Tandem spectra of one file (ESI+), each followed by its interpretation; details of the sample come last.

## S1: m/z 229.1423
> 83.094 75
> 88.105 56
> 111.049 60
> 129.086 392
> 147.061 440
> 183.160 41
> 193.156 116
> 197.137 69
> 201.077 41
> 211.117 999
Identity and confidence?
Best ion formula, uncertain: C12H21O4+. This scan alone may not settle the call. Much of the strong signal is not assigned to this ion. Retention 10.6 min.

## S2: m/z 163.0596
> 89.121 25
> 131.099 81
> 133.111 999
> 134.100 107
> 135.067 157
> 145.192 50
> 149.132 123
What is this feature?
Best ion formula, uncertain: C6H11O5+. This scan alone may not settle the call. Much of the strong signal is not assigned to this ion. Retention 10.6 min.

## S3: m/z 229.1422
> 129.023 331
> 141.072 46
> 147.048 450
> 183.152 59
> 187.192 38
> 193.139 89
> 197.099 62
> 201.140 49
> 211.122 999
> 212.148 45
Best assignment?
Best ion formula, uncertain: C12H21O4+. This scan alone may not settle the call. Much of the strong signal is not assigned to this ion. Retention 10.7 min.

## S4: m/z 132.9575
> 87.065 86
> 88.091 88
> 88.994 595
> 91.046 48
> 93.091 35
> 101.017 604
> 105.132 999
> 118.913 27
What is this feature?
Reads as inorganic or metal-containing ion. This scan alone may not settle the call. Confidence 0.53. Retention 10.7 min.

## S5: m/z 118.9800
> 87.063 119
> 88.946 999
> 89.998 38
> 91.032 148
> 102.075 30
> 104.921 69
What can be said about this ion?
Reads as inorganic or metal-containing ion. This scan alone may not settle the call. Confidence 0.78. Retention 10.7 min.

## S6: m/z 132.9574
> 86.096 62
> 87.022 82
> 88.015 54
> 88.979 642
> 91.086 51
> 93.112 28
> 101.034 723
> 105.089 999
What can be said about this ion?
Reads as inorganic or metal-containing ion. This scan alone may not settle the call. Confidence 0.71. Retention 10.7 min.

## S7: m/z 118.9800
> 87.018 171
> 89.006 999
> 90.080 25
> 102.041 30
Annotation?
Reads as inorganic or metal-containing ion. This scan alone may not settle the call. Confidence 0.78. Retention 10.7 min.

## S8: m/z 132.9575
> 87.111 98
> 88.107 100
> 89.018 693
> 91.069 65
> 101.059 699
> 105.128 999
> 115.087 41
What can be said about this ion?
Reads as inorganic or metal-containing ion. This scan alone may not settle the call. Confidence 0.70. Retention 10.6 min.

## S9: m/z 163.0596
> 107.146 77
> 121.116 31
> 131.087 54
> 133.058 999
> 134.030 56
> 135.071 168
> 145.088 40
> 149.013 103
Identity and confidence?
Best ion formula, uncertain: C6H11O5+. This scan alone may not settle the call. Much of the strong signal is not assigned to this ion. Retention 10.7 min.

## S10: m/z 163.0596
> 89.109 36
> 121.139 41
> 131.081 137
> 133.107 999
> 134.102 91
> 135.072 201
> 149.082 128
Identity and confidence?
Best ion formula, uncertain: C6H11O5+. This scan alone may not settle the call. Much of the strong signal is not assigned to this ion. Retention 10.6 min.

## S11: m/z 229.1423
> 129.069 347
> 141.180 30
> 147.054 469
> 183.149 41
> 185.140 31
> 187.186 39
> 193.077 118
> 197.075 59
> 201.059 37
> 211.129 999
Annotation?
Best ion formula, uncertain: C12H21O4+. This scan alone may not settle the call. Retention 10.6 min.

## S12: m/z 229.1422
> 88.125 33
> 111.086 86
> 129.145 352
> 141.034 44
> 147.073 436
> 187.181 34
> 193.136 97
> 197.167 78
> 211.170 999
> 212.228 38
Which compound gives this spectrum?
Best ion formula, uncertain: C12H21O4+. This scan alone may not settle the call. Much of the strong signal is not assigned to this ion. Retention 10.7 min.

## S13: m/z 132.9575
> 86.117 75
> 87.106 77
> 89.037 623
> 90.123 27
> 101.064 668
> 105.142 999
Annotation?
Reads as inorganic or metal-containing ion. This scan alone may not settle the call. Confidence 0.71. Retention 10.6 min.

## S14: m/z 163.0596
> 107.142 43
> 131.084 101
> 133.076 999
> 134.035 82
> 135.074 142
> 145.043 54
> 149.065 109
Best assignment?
Best ion formula, uncertain: C6H11O5+. This scan alone may not settle the call. Much of the strong signal is not assigned to this ion. Retention 10.7 min.

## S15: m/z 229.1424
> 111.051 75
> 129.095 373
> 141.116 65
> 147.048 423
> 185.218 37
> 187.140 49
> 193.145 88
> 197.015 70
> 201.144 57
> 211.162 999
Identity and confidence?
Best ion formula, uncertain: C12H21O4+. This scan alone may not settle the call. Much of the strong signal is not assigned to this ion. Retention 10.6 min.

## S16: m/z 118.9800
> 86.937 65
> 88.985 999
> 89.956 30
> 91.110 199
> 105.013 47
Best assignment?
Reads as inorganic or metal-containing ion. This scan alone may not settle the call. Confidence 0.78. Retention 10.7 min.

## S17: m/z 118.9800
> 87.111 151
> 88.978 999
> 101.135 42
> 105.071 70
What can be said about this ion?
Reads as inorganic or metal-containing ion. This scan alone may not settle the call. Confidence 0.78. Retention 10.6 min.

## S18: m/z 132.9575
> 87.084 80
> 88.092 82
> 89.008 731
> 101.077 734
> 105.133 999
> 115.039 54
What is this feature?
Reads as inorganic or metal-containing ion. This scan alone may not settle the call. Confidence 0.74. Retention 10.6 min.

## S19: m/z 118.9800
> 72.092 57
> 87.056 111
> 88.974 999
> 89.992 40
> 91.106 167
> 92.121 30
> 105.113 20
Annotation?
Reads as inorganic or metal-containing ion. This scan alone may not settle the call. Confidence 0.78. Retention 10.7 min.

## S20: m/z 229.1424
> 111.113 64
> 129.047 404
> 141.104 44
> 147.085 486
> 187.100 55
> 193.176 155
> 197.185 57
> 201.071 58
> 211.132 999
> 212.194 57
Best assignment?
Best ion formula, uncertain: C12H21O4+. This scan alone may not settle the call. Much of the strong signal is not assigned to this ion. Retention 10.6 min.

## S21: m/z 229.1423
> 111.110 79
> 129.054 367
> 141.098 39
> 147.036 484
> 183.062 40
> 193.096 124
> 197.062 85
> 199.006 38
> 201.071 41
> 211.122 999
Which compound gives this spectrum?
Best ion formula, uncertain: C12H21O4+. This scan alone may not settle the call. Much of the strong signal is not assigned to this ion. Retention 10.7 min.

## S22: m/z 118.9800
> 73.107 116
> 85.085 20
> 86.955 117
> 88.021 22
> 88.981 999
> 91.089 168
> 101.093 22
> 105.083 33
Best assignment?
Reads as inorganic or metal-containing ion. This scan alone may not settle the call. Confidence 0.78. Retention 10.7 min.

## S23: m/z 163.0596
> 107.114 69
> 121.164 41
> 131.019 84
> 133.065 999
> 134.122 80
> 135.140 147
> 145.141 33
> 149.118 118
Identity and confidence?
Best ion formula, uncertain: C6H11O5+. This scan alone may not settle the call. Much of the strong signal is not assigned to this ion. Retention 10.6 min.

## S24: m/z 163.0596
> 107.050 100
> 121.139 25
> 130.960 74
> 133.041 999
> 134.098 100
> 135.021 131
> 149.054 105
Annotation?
Best ion formula, uncertain: C6H11O5+. This scan alone may not settle the call. Much of the strong signal is not assigned to this ion. Retention 10.6 min.

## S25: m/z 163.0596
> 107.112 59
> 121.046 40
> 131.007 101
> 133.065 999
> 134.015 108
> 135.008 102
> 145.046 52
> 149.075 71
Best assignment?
Best ion formula, uncertain: C6H11O5+. This scan alone may not settle the call. Much of the strong signal is not assigned to this ion. Retention 10.7 min.

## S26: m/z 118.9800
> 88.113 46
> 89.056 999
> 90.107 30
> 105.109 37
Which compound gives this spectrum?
Reads as inorganic or metal-containing ion. This scan alone may not settle the call. Confidence 0.78. Retention 10.6 min.

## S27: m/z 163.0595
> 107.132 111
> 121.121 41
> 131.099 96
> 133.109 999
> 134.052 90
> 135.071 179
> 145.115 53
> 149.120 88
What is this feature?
Best ion formula, uncertain: C6H11O5+. This scan alone may not settle the call. Much of the strong signal is not assigned to this ion. Retention 10.7 min.

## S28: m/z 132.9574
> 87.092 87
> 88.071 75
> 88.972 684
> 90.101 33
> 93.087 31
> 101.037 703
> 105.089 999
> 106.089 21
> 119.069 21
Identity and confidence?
Reads as inorganic or metal-containing ion. This scan alone may not settle the call. Confidence 0.73. Retention 10.7 min.

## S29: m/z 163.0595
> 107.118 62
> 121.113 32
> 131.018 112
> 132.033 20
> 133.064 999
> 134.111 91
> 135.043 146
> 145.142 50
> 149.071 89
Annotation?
Best ion formula, uncertain: C6H11O5+. This scan alone may not settle the call. Much of the strong signal is not assigned to this ion. Retention 10.7 min.

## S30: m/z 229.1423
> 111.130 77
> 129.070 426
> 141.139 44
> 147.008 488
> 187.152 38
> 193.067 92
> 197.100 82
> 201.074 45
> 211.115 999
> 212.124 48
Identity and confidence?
Best ion formula, uncertain: C12H21O4+. This scan alone may not settle the call. Much of the strong signal is not assigned to this ion. Retention 10.7 min.

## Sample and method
Species: Homo sapiens
Acquired on: LTQ Orbitrap Velos (Thermo Scientific)
Study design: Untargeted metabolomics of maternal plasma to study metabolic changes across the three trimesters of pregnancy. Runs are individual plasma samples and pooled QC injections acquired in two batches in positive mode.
Sample: material: maternal plasma
Title: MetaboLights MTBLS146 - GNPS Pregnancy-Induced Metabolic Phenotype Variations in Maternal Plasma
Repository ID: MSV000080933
